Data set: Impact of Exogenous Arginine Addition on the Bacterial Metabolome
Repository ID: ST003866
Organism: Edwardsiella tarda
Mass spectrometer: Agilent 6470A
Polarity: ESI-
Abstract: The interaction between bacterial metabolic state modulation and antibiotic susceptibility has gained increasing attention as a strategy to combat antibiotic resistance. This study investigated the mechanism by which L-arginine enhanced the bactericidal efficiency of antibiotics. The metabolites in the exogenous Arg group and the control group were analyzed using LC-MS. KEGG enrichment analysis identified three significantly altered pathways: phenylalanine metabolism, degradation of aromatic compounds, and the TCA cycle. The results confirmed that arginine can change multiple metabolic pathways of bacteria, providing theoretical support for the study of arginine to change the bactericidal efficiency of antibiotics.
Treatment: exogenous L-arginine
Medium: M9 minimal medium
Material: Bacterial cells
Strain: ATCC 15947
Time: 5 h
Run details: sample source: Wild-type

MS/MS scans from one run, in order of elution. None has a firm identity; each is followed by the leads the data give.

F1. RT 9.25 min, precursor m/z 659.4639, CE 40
[253.2170, 100] (C16H29O2-);
[255.2325, 32] (C16H31O2-);
[659.4675, 12] (C36H68O8P- (precursor));
[78.9577, 10] (O3P-);
[423.2533, 5] (C20H40O7P-);
[110.9841, 5] (CH4O4P-);
[253.1862, 4];
[254.2202, 4]
-> Likely formula C36H69O8P ([M-H]-, ion C36H68O8P-). Likely class: Glycerophospholipids.
Ranked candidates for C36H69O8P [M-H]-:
- CCCCC=CCCCCCCCCCC(=O)OC(COC(=O)CCCCCCCCCCCCCCC)COP(=O)(O)OC (0.29)
- none of these (0.71)

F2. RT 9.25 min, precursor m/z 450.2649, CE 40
[253.2169, 100] (C16H29O2-);
[450.2628, 37] (C21H41NO7P- (precursor));
[78.9575, 11] (O3P-);
[254.2210, 6];
[196.0371, 6];
[140.0108, 4]
-> A weak lead: LPE 16:1, C21H42NO7P, [M-H]-.

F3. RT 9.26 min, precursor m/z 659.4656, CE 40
[253.2170, 100] (C16H29O2-);
[255.2325, 38] (C16H31O2-);
[659.4648, 15] (C36H68O8P- (precursor));
[78.9577, 7] (O3P-);
[110.9836, 5] (CH4O4P-)
-> Likely formula C36H69O8P ([M-H]-, ion C36H68O8P-).
Ranked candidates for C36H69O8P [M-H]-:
- CCCCC=CCCCCCCCCCC(=O)OC(COC(=O)CCCCCCCCCCCCCCC)COP(=O)(O)OC (0.29)
- none of these (0.71)

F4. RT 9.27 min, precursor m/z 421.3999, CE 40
[253.2174, 100] (C16H29O2-);
[254.2203, 4]
-> Likely formula C28H54O2 ([M-H]-, ion C28H53O2-). Likely class: Fatty Acyls. This scan alone may not settle the call. The spectrum may be mixed.
Ranked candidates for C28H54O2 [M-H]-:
- dodecyl hexadec-11-enoate, CCCCC=CCCCCCCCCCC(=O)OCCCCCCCCCCCC (0.26)
- none of these (0.74)

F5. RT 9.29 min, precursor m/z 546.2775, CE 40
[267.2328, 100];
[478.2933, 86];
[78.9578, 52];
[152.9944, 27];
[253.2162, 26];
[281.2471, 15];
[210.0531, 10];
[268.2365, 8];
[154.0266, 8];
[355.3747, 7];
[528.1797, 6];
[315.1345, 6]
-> Formula candidates: C26H45NO9P- (91% of fragment height).

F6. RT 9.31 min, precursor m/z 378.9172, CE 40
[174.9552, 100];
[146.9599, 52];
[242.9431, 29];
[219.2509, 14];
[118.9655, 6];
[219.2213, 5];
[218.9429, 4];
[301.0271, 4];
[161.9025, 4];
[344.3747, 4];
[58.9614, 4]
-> Reads as inorganic or metal-containing ion.

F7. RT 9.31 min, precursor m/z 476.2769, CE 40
[218.0464, 100] (C11H8NO4-);
[267.2338, 48] (C17H31O2-);
[476.2808, 28];
[78.9579, 27] (O3P-);
[279.2337, 13] (C18H31O2-);
[152.9951, 11] (C3H6O5P-);
[109.1013, 8] (C8H13-);
[82.0869, 8]
-> Ion formula probably C23H43NO7P-. This ion alone may not settle the call.

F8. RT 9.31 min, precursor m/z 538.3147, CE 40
[267.2336, 100] (C17H31O2-);
[506.2867, 53] (C24H45NO8P- (loss of CH4O));
[218.0230, 46];
[152.9946, 25] (C3H6O5P-);
[218.0612, 23] (C15H8NO-);
[78.9578, 19] (O3P-);
[224.8482, 16];
[335.7559, 12];
[455.2247, 11];
[217.9857, 11] (C6H5NO6P-);
[211.1486, 11] (C16H19-);
[233.9733, 11];
[218.1342, 10];
[218.1034, 10] (C9H16NO5-)
-> Ion formula probably C25H49NO9P-. Likely class: Glycerophospholipids. This ion alone may not settle the call.

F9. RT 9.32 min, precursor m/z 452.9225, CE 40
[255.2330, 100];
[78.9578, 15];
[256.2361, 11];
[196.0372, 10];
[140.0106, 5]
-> Reads as inorganic or metal-containing ion. This scan alone may not settle the call. The spectrum may be mixed.

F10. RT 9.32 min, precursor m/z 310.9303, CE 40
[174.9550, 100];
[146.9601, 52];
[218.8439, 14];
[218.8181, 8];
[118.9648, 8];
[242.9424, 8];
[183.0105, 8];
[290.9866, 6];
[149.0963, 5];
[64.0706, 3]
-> Reads as inorganic or metal-containing ion.

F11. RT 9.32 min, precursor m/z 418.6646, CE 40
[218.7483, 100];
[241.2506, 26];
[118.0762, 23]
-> Reads as inorganic or metal-containing ion. This scan alone may not settle the call.

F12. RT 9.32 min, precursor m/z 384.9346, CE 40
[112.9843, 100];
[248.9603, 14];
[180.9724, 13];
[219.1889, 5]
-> Reads as salt cluster ion (C6O6F9Na2-).

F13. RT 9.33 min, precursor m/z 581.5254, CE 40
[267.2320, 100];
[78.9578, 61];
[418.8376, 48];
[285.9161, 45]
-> Ion formula probably C35H69N2O4-. This scan alone may not settle the call. Some main peaks are unassigned, so the spectrum may be mixed.

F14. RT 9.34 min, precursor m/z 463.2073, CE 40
[267.2334, 100] (C17H31O2-);
[78.9578, 12] (O3P-);
[196.0372, 9];
[140.0106, 4]
-> Likely formula C18H37O7P ([M-H+HCOONa]-, ion C19H37NaO9P-). Likely class: Glycerophospholipids. This ion alone may not settle the call.

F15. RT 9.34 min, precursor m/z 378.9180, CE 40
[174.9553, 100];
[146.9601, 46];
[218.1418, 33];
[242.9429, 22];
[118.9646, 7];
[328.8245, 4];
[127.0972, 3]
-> Reads as inorganic or metal-containing ion.

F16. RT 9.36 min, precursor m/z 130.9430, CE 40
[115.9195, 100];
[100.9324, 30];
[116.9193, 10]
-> Reads as inorganic or metal-containing ion.

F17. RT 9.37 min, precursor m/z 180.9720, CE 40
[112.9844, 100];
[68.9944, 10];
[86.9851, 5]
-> Reads as inorganic or metal-containing ion.

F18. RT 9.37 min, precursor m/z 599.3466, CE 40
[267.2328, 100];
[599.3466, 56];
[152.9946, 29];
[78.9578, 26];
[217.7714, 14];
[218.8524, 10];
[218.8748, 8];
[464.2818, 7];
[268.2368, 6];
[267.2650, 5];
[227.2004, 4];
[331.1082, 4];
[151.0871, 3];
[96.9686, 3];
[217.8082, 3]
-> Formula candidates: C35H52O6P- (66% of fragment height).

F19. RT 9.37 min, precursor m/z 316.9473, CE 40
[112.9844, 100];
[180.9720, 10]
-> Reads as salt cluster ion (C5HO6F6Na2-).

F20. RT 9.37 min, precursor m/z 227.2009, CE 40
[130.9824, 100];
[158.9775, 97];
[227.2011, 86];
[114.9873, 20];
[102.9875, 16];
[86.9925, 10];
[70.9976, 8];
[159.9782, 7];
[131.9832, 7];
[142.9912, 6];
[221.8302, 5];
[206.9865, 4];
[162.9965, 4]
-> Ion formula probably C14H27O2-. This scan alone may not settle the call. Some main peaks are unassigned, so the spectrum may be mixed. The spectrum may be mixed.

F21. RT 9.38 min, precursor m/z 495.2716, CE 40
[267.2325, 100] (C17H31O2-);
[495.2731, 51] (C23H44O9P- (precursor));
[112.9844, 17];
[78.9580, 15] (O3P-);
[152.9948, 14] (C3H6O5P-);
[268.2332, 8];
[99.0713, 6];
[290.9462, 6];
[256.2668, 6];
[353.1991, 6];
[96.9779, 5]
-> Likely the lipid LPG 17:1 (C23H45O9P, [M-H]-).

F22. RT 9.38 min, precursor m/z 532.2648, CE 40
[267.2328, 100] (C17H31O2-);
[464.2777, 60];
[78.9578, 12] (O3P-);
[196.0373, 7];
[140.0107, 4]
-> Ion formula probably C25H43NO9P-. This ion alone may not settle the call.

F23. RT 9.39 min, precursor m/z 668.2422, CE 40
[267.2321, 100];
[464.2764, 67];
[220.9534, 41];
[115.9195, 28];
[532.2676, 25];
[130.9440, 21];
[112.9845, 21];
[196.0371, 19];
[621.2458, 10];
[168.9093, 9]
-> Formula candidates: C38H39FN3O3S2- (85% of fragment height).

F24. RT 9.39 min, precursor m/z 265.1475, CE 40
[265.1478, 100] (C12H25O4S- (precursor));
[96.9588, 88] (HO4S-);
[216.9884, 13];
[244.9815, 12];
[178.9917, 11];
[112.9839, 8];
[245.0067, 8];
[220.9594, 7];
[144.9130, 7];
[224.9966, 6];
[253.3018, 6];
[92.0356, 5];
[61.9876, 5];
[123.9491, 5]
-> Ion formula probably C12H25O4S-. Likely class: Organic sulfuric acids and derivatives. This scan alone may not settle the call.
Ranked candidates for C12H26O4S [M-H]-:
- Dodecyl sulfate, CCCCCCCCCCCCOS(=O)(=O)O (0.15)
- none of these (0.85)

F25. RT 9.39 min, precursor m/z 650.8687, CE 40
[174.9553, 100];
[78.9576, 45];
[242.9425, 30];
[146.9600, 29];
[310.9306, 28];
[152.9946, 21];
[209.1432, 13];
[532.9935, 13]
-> Reads as inorganic or metal-containing ion.
